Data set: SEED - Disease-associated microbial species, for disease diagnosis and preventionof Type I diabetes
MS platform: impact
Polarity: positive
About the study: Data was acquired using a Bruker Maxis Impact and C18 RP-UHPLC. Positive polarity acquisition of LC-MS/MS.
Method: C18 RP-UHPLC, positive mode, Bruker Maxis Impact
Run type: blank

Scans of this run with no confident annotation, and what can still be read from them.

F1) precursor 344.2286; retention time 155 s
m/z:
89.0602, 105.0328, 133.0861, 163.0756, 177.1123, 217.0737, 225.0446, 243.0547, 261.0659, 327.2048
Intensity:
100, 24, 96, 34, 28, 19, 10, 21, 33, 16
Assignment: Likely heptaethylene glycol, OCCOCCOCCOCCOCCOCCOCCO (C14H30O8, [M+NH4]+). Confidence 0.73.
Annotated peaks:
- m/z 89.0602 C4H9O2+
- m/z 105.0328 C7H5O+
- m/z 133.0861 C6H13O3+
- m/z 163.0756 C10H11O2+
- m/z 177.1123 C8H17O4+
- m/z 327.2048 C14H31O8+ loss of NH3
Ranked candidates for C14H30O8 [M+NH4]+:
- heptaethylene glycol, OCCOCCOCCOCCOCCOCCOCCO 73%
- none of these 27%

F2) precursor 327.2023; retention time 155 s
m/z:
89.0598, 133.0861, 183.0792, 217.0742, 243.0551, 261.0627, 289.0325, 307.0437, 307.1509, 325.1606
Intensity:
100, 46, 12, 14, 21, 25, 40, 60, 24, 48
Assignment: Likely heptaethylene glycol, OCCOCCOCCOCCOCCOCCOCCO (C14H30O8, [M+H]+). Some main peaks are unassigned, so the spectrum may be mixed.

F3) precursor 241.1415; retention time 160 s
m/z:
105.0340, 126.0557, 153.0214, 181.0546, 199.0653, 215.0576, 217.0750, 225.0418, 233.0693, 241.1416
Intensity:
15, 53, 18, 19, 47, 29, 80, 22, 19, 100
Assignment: No confident formula. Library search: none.

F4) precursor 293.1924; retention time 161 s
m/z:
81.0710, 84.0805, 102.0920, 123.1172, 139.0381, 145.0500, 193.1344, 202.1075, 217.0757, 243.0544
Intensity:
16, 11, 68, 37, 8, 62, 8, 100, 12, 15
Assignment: Low-mass fragments fit 84.0805 C5H10N+, 81.0710 C6H9+. No confident formula. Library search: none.

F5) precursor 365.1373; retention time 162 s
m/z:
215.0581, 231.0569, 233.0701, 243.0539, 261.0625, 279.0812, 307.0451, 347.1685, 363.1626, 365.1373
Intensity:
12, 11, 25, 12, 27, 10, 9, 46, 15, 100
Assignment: Tentative composition C20H22NaO5+. Another ion of the same compound would help confirm this. Some main peaks are unassigned, so the spectrum may be mixed.

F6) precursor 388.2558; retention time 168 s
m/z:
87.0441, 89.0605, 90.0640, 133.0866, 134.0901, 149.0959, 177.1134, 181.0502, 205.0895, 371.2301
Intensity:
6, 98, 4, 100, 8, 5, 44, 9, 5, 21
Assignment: Likely Octaethylene glycol, OCCOCCOCCOCCOCCOCCOCCOCCO (C16H34O9, [M+NH4]+). Class: Organooxygen compounds. Confidence 0.87.
Annotated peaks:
- m/z 87.0441 C4H7O2+
- m/z 89.0605 C4H9O2+
- m/z 133.0866 C6H13O3+
- m/z 149.0959 C10H13O+
- m/z 177.1134 C8H17O4+
- m/z 181.0502 C9H9O4+
- m/z 371.2301 C16H35O9+ loss of NH3
Ranked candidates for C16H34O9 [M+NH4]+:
- Octaethylene glycol, OCCOCCOCCOCCOCCOCCOCCOCCO 87%
- none of these 13%

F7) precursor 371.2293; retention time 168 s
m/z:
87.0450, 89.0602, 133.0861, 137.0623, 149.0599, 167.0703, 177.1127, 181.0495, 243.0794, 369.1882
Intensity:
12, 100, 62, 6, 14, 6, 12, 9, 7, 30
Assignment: Tentatively Octaethylene glycol, OCCOCCOCCOCCOCCOCCOCCOCCO (C16H34O9, [M+H]+). A better scan would help confirm this. Confidence 0.64.
Annotated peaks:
- m/z 87.0450 C4H7O2+
- m/z 89.0602 C4H9O2+
- m/z 133.0861 C6H13O3+
- m/z 149.0599 C9H9O2+
- m/z 167.0703 C9H11O3+
- m/z 177.1127 C8H17O4+
- m/z 181.0495 C9H9O4+
Ranked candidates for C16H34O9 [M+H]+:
- Octaethylene glycol, OCCOCCOCCOCCOCCOCCOCCOCCO 64%
- none of these 36%

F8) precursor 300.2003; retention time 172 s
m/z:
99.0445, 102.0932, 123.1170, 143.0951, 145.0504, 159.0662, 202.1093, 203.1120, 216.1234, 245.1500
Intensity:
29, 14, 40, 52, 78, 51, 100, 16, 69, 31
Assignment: Low-mass fragments fit 102.0932 C5H12NO+. No confident formula. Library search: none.
